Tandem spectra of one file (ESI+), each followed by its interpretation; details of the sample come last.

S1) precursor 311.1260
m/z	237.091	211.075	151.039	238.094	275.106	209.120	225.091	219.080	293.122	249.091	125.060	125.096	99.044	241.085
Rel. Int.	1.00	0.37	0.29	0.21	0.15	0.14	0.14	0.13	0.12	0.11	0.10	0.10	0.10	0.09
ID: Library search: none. Formula: undetermined. Neutral losses: 2 H2O to 275.106. Small ions: 125.060 C7H9O2+, 99.044 C5H7O2+. Eluted at 166 s.

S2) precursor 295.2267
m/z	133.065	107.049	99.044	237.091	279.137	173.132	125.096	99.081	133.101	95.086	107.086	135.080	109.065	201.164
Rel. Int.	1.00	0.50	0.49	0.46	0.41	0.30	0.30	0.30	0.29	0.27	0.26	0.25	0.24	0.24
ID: Ion C18H31O3+, likely [M+H]+ of C18H30O3; structure open. (p = 0.87). Eluted at 172 s.
Peak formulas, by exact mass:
- 95.086: C7H11+
- 99.044: C5H7O2+
- 99.081: C6H11O+
- 107.049: C7H7O+
- 107.086: C8H11+
- 109.065: C7H9O+
- 133.065: C9H9O+
- 133.101: C10H13+
- 201.164: C15H21+ (C3H10O3 lost)

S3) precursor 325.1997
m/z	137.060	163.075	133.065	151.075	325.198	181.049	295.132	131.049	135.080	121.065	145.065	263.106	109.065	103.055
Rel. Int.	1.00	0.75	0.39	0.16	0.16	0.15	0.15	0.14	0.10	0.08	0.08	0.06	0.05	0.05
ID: Best ion formula, uncertain: C18H29O5+. This scan alone may not settle the call. (p = 0.69). Eluted at 156 s.
Peak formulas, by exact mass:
- 103.055: C8H7+
- 109.065: C7H9O+
- 121.065: C8H9O+
- 131.049: C9H7O+
- 133.065: C9H9O+
- 137.060: C8H9O2+
- 145.065: C10H9O+
- 151.075: C9H11O2+
- 163.075: C10H11O2+
- 181.049: C9H9O4+
- 325.198: precursor

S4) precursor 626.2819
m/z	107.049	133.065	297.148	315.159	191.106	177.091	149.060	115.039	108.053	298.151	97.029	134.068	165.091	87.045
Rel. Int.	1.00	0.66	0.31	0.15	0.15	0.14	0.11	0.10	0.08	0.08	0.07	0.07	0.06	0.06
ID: [M+NH4]+ of C30H40O13; a weak lead is O=C(CCc1ccc(O)cc1)CC(CCc1ccc(O)cc1)OC1OCC(O)C(OC2OC(CO)C(O)C(O)C2O)C1O or something close to it. Likely class: Diarylheptanoids. (p = 0.53). Eluted at 170 s.
Ranked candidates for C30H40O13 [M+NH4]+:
- O=C(CCc1ccc(O)cc1)CC(CCc1ccc(O)cc1)OC1OC(CO)C(O)C(O)C1OC1OCC(O)(CO)C1O, p=5%
- O=C(CCc1ccc(O)cc1)CC(CCc1ccc(O)cc1)OC1OC(COC2OC(CO)C(O)C2O)C(O)C(O)C1O, p=4%
- O=C(CCc1ccc(O)cc1)CC(CCc1ccc(O)cc1)OC1OC(COC2OCC(O)(CO)C2O)C(O)C(O)C1O, p=4%
- O=C(CCc1ccc(O)cc1)CC(CCc1ccc(O)cc1)OC1OCC(O)C(OC2OC(CO)C(O)C(O)C2O)C1O, p=3%
- none of these, p=84%
Peak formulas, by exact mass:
- 87.045: C4H7O2+
- 97.029: C5H5O2+
- 107.049: C7H7O+
- 115.039: C5H7O3+
- 133.065: C9H9O+
- 149.060: C9H9O2+
- 165.091: C10H13O2+
- 177.091: C11H13O2+
- 191.106: C12H15O2+
- 297.148: C19H21O3+
- 315.159: C19H23O4+

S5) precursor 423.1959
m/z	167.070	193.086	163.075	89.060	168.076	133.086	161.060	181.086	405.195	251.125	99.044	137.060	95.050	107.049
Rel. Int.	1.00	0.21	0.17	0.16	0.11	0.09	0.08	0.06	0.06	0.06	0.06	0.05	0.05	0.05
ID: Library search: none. Tentative formulas, best first: C29H27O3+ (score 0.26, explains 87%). Small ions: 133.086 C6H13O3+, 107.049 C7H7O+, 99.044 C5H7O2+, 95.050 C6H7O+, 89.060 C4H9O2+. Eluted at 165 s.

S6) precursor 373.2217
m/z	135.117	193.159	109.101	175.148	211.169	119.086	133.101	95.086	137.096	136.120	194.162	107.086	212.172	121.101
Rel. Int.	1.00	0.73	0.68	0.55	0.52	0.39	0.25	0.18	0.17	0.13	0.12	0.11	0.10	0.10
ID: Ion C19H33O7+, likely [M+H]+ of C19H32O7; structure open. Likely class: Fatty Acyls. (p = 0.98). Eluted at 157 s.
Ranked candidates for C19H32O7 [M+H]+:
- CC1=CC(=O)CC(C)(C)C1CCC(C)OC1OC(CO)C(O)C(O)C1O, p=12%
- none of these, p=88%
Peak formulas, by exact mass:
- 95.086: C7H11+
- 107.086: C8H11+
- 109.101: C8H13+
- 119.086: C9H11+
- 121.101: C9H13+
- 133.101: C10H13+
- 135.117: C10H15+
- 137.096: C9H13O+
- 175.148: C13H19+
- 193.159: C13H21O+
- 211.169: C13H23O2+

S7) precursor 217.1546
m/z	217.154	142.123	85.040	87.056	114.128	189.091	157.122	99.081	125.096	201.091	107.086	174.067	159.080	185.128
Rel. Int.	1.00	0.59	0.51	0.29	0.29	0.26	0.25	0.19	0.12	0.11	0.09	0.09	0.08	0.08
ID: Best ion formula, uncertain: C10H21N2O3+. (p = 0.81). Eluted at 152 s.
Peak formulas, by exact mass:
- 85.040: C3H5N2O+
- 87.056: C3H7N2O+
- 99.081: C6H11O+
- 107.086: C8H11+
- 114.128: C7H16N+
- 142.123: C8H16NO+ (C2H5NO2 lost)
- 157.122: C9H17O2+ (CH4N2O lost)
- 185.128: C9H17N2O2+ (CH4O lost)
- 217.154: precursor

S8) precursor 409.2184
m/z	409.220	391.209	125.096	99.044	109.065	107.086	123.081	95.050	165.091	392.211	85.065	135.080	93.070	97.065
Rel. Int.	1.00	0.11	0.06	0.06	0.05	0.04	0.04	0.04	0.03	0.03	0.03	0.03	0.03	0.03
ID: Ion C20H34NaO7+, likely [M+Na]+ of C20H34O7; structure open. (p = 0.86). Eluted at 170 s.
Peak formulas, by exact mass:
- 85.065: C5H9O+
- 93.070: C7H9+
- 95.050: C6H7O+
- 97.065: C6H9O+
- 99.044: C5H7O2+
- 107.086: C8H11+
- 109.065: C7H9O+
- 165.091: C10H13O2+
- 391.209: C20H32NaO6+ (H2O lost)
- 409.220: precursor

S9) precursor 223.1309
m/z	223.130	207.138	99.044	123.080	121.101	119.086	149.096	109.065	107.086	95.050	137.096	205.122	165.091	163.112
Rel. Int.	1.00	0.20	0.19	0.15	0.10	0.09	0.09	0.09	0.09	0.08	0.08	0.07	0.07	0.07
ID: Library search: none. Formula: undetermined. Small ions: 163.112 C11H15O+, 149.096 C10H13O+, 137.096 C9H13O+, 99.044 C5H7O2+. Eluted at 155 s.

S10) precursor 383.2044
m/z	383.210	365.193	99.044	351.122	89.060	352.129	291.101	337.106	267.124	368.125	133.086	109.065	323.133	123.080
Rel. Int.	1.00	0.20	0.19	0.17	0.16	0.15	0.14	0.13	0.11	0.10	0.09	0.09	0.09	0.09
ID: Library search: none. Formula: undetermined. Neutral losses: H2O to 365.193. Small ions: 133.086 C6H13O3+, 109.065 C7H9O+, 99.044 C5H7O2+, 89.060 C4H9O2+. Eluted at 162 s.

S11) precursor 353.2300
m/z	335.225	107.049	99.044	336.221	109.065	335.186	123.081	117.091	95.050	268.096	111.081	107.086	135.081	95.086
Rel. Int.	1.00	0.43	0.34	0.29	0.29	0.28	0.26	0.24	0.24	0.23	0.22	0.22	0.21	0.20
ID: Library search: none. Formula: undetermined. Small ions: 117.091 C6H13O2+, 111.081 C7H11O+, 109.065 C7H9O+, 107.086 C8H11+, 107.049 C7H7O+, 99.044 C5H7O2+, 95.086 C7H11+, 95.050 C6H7O+. Eluted at 171 s.

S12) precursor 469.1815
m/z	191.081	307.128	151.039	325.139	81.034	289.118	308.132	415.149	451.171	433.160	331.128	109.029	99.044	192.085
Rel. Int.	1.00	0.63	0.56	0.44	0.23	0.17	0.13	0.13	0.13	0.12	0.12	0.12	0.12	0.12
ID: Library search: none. Tentative formulas, best first: C22H33N2O5S2+ (score 0.13, explains 97%). Neutral losses: H2O to 451.171, 3 H2O to 415.149, C6H10O5 to 307.128, C6H12O6 to 289.118. Small ions: 109.029 C6H5O2+, 99.044 C5H7O2+, 81.034 C5H5O+. Eluted at 151 s.

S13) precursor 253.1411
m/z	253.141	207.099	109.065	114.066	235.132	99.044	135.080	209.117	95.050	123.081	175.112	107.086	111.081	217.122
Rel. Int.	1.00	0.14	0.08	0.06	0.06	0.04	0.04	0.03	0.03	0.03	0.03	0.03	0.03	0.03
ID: Best ion formula, uncertain: C12H22NaO4+. The call may need more than this one scan. (p = 0.64). Eluted at 159 s.
Peak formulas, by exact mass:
- 95.050: C6H7O+
- 99.044: C5H7O2+
- 107.086: C8H11+
- 109.065: C7H9O+
- 111.081: C7H11O+
- 175.112: C12H15O+ (H7NaO3 lost)
- 207.099: C10H16NaO3+ (C2H6O lost)
- 253.141: precursor

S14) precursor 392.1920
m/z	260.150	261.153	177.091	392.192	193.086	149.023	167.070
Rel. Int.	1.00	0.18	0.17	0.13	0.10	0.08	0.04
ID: Probably not a sample metabolite as such: magnesium adduct ion, MgC16H33N2O5Cl+. (p = 0.54). Eluted at 153 s.

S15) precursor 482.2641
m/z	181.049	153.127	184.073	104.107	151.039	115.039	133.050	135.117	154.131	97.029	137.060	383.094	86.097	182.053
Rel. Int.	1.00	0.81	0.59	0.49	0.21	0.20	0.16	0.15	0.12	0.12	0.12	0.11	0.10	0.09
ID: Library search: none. Tentative formulas, best first: C27H36N3O5+ (score 0.42, explains 85%). Small ions: 153.127 C10H17O+, 135.117 C10H15+, 133.050 C5H9O4+, 115.039 C5H7O3+, 104.107 C5H14NO+, 97.029 C5H5O2+, 86.097 C5H12N+. Eluted at 156 s.

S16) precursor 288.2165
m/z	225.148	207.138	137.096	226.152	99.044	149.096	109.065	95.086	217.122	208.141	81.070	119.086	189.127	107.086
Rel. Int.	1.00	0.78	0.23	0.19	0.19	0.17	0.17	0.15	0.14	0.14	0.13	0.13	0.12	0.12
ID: Ion C15H30NO4+, likely [M+NH4]+ of C15H26O4; structure open. (p = 0.86). Eluted at 164 s.
Peak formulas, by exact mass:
- 81.070: C6H9+
- 95.086: C7H11+
- 99.044: C5H7O2+
- 107.086: C8H11+
- 109.065: C7H9O+
- 119.086: C9H11+
- 137.096: C9H13O+
- 149.096: C10H13O+
- 189.127: C13H17O+ (C2H13NO3 lost)
- 207.138: C13H19O2+ (C2H11NO2 lost)
- 225.148: C13H21O3+ (C2H9NO lost)

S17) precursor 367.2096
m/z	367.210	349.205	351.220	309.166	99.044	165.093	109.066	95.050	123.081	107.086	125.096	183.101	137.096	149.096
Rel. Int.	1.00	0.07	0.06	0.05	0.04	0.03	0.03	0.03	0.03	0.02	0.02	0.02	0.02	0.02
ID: Best ion formula, uncertain: C18H32NaO6+. (p = 0.77). Eluted at 155 s.
Peak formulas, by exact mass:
- 95.050: C6H7O+
- 99.044: C5H7O2+
- 107.086: C8H11+
- 137.096: C9H13O+
- 149.096: C10H13O+
- 183.101: C10H15O3+
- 309.166: C15H26NaO5+ (C3H6O lost)
- 367.210: precursor

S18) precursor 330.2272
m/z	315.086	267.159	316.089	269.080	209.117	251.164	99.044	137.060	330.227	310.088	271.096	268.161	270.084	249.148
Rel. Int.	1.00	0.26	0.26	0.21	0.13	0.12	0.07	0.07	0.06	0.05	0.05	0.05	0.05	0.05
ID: Best ion formula, uncertain: C17H32NO5+. This scan alone may not settle the call. Some main peaks are unassigned, so the spectrum may be mixed. Eluted at 161 s.

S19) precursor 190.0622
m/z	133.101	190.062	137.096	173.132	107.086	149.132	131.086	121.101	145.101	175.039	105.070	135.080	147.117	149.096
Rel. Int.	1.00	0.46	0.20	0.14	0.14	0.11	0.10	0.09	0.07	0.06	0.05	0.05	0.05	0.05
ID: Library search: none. Formula: undetermined. Small ions: 107.086 C8H11+. Eluted at 163 s.

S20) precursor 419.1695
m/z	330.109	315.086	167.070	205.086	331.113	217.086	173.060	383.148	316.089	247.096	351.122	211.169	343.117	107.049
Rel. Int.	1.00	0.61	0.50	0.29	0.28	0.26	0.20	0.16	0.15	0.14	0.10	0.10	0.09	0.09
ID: Likely syringaresinol, COc1cc(C2OCC3C(c4cc(OC)c(O)c(OC)c4)OCC23)cc(OC)c1O or a close isomer (C22H26O8, [M+H]+). (p = 0.79). Eluted at 166 s.
Ranked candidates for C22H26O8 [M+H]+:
- syringaresinol, COc1cc(C2OCC3C(c4cc(OC)c(O)c(OC)c4)OCC23)cc(OC)c1O, p=44%
- none of these, p=56%
Peak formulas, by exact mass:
- 107.049: C7H7O+
- 167.070: C9H11O3+
- 173.060: C11H9O2+
- 205.086: C12H13O3+
- 217.086: C13H13O3+
- 247.096: C14H15O4+
- 315.086: C17H15O6+
- 330.109: C18H18O6+•
- 343.117: C19H19O6+ (C3H8O2 lost)
- 351.122: C21H19O5+ (CH8O3 lost)
- 383.148: C22H23O6+ (2 H2O lost)

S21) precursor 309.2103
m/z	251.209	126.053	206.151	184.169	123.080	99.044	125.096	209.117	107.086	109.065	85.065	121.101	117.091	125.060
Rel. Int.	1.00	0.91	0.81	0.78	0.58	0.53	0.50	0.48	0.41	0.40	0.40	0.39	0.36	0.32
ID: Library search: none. Formula: undetermined. Small ions: 121.101 C9H13+, 117.091 C6H13O2+, 109.065 C7H9O+, 107.086 C8H11+, 99.044 C5H7O2+, 85.065 C5H9O+. Eluted at 173 s.

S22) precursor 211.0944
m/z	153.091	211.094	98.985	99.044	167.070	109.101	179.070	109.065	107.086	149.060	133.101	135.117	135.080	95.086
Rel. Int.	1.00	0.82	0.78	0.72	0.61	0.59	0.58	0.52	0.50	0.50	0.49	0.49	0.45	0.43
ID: Ion C9H16NaO4+, likely [M+Na]+ of C9H16O4; structure open. This scan alone may not settle the call. (p = 0.75). Eluted at 170 s.
Ranked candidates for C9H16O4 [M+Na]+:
- Azelaic acid, O=C(O)CCCCCCCC(=O)O, p=9%
- 4,6-dihydroxy-3,5,7-trimethyloxepan-2-one, CC1OC(=O)C(C)C(O)C(C)C1O, p=3%
- none of these, p=88%
Peak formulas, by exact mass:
- 95.086: C7H11+
- 99.044: C5H7O2+
- 107.086: C8H11+
- 109.065: C7H9O+
- 109.101: C8H13+
- 153.091: C9H13O2+ (H3NaO2 lost)
- 211.094: precursor

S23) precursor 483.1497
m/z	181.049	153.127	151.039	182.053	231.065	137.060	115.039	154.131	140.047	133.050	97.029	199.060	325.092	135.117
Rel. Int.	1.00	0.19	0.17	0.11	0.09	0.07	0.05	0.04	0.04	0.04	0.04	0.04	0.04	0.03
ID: [M+H]+ of C22H26O12; a weak lead is 4-Hydroxy-2-methoxyphenol 1-O-(6-O-syringoyl)glucoside, COc1cc(O)ccc1OC1OC(COC(=O)c2cc(OC)c(O)c(OC)c2)C(O)C(O)C1O or something close to it. Likely class: Tannins. (p = 0.51). Eluted at 154 s.
Ranked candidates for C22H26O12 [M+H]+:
- COc1cc(OC2OC(COC(=O)c3cc(OC)c(O)c(OC)c3)C(O)C(O)C2O)ccc1O, p=13%
- 4-Hydroxy-2-methoxyphenol 1-O-(6-O-syringoyl)glucoside, COc1cc(O)ccc1OC1OC(COC(=O)c2cc(OC)c(O)c(OC)c2)C(O)C(O)C1O, p=7%
- none of these, p=80%
Peak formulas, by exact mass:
- 115.039: C5H7O3+
- 137.060: C8H9O2+
- 151.039: C8H7O3+
- 153.127: C10H17O+
- 181.049: C9H9O4+
- 231.065: C13H11O4+

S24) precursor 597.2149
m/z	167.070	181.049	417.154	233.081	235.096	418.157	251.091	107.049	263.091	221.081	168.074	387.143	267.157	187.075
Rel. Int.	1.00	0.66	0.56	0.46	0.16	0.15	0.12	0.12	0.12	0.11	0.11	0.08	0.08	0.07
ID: [M+H]+ of C28H36O14; a weak lead is COc1cc(C(=O)C2COC(c3cc(OC)c(OC4OC(CO)C(O)C(O)C4O)c(OC)c3)C2CO)cc(OC)c1O or something close to it. Likely class: Lignan glycosides. (p = 0.51). Eluted at 156 s.
Peak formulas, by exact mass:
- 107.049: C7H7O+
- 167.070: C9H11O3+
- 181.049: C9H9O4+
- 187.075: C12H11O2+
- 221.081: C12H13O4+
- 233.081: C13H13O4+
- 235.096: C13H15O4+
- 251.091: C13H15O5+
- 263.091: C14H15O5+
- 387.143: C21H23O7+
- 417.154: C22H25O8+

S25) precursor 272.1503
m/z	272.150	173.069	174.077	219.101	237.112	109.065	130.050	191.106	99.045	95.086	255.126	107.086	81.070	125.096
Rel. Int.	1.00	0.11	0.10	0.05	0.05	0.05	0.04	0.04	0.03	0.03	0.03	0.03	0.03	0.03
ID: [M+H]+ of C14H17N5O; best candidate, uncertain: 1,N6-4-Oxo-(2E)-nonenal-adenine, CCCCCC(=O)Cc1cnc2c3[nH]cnc3ncn12. (p = 0.68). Eluted at 170 s.
Ranked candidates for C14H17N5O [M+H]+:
- 1,N6-4-Oxo-(2E)-nonenal-adenine, CCCCCC(=O)Cc1cnc2c3[nH]cnc3ncn12, p=68%
- none of these, p=32%
Peak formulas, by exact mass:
- 81.070: C6H9+
- 95.086: C7H11+
- 107.086: C8H11+
- 109.065: C7H9O+
- 173.069: C8H7N5+•
- 174.077: C8H8N5+ (C6H10O lost)
- 272.150: precursor

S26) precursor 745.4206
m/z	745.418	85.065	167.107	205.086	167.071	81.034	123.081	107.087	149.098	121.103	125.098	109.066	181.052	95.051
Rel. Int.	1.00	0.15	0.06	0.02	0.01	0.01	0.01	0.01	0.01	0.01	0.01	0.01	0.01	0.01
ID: [M+Na]+ of C32H66O17; best candidate, uncertain: HO-PEG16-OH, OCCOCCOCCOCCOCCOCCOCCOCCOCCOCCOCCOCCOCCOCCOCCOCCO. This ion alone may not settle the call. (p = 0.65). Eluted at 162 s.
Peak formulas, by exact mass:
- 81.034: C5H5O+
- 85.065: C5H9O+
- 167.071: C9H11O3+
- 167.107: C10H15O2+
- 205.086: C12H13O3+
- 745.418: precursor

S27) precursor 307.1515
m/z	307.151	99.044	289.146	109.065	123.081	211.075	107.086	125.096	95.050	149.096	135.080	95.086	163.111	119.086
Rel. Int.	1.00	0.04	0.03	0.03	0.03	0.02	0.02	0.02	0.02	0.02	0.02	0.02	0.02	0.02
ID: Ion C15H24NaO5+, likely [M+Na]+ of C15H24O5; structure open. (p = 0.87). Eluted at 166 s.
Peak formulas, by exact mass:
- 95.050: C6H7O+
- 95.086: C7H11+
- 99.044: C5H7O2+
- 107.086: C8H11+
- 109.065: C7H9O+
- 119.086: C9H11+
- 149.096: C10H13O+
- 163.111: C11H15O+
- 307.151: precursor

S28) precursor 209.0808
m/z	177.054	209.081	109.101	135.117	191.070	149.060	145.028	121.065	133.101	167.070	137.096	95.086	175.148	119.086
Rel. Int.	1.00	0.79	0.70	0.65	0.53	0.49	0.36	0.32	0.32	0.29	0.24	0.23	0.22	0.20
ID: [M+H]+ of C11H12O4; best candidate, uncertain: Sinapaldehyde, COc1cc(C=CC=O)cc(OC)c1O. (p = 0.53). Eluted at 165 s.
Ranked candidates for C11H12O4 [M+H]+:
- Sinapaldehyde, COc1cc(C=CC=O)cc(OC)c1O, p=53%
- none of these, p=47%
Peak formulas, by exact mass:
- 95.086: C7H11+
- 109.101: C8H13+ (C3O4 lost)
- 119.086: C9H11+ (C2H2O4 lost)
- 121.065: C8H9O+ (C3H4O3 lost)
- 137.096: C9H13O+ (C2O3 lost)
- 145.028: C9H5O2+ (C2H8O2 lost)
- 149.060: C9H9O2+ (C2H4O2 lost)
- 167.070: C9H11O3+ (C2H2O lost)
- 177.054: C10H9O3+ (CH4O lost)
- 191.070: C11H11O3+ (H2O lost)
- 209.081: precursor

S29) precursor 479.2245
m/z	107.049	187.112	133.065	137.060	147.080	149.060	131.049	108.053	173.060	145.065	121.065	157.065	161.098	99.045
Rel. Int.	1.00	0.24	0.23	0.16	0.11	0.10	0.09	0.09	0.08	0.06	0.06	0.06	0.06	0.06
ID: [M+H]+ of C25H34O9; a weak lead is OCC1OC(OC(CCc2ccc(O)cc2)CC(O)CCc2ccc(O)cc2)C(O)C(O)C1O or something close to it. (p = 0.52). Eluted at 171 s.
Ranked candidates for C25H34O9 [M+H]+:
- OCC1OC(OC(CCc2ccc(O)cc2)CC(O)CCc2ccc(O)cc2)C(O)C(O)C1O, p=19%
- none of these, p=81%
Peak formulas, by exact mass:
- 107.049: C7H7O+
- 121.065: C8H9O+
- 131.049: C9H7O+
- 133.065: C9H9O+
- 137.060: C8H9O2+
- 145.065: C10H9O+
- 147.080: C10H11O+
- 149.060: C9H9O2+
- 157.065: C11H9O+
- 173.060: C11H9O2+
- 187.112: C13H15O+

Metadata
Listed for the study as a whole: Homo sapiens, environmental samples
MS platform: Orbitrap (Q-Exactive)
Study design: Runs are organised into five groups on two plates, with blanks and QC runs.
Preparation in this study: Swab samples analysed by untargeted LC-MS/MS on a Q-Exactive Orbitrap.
Material: swab
MassIVE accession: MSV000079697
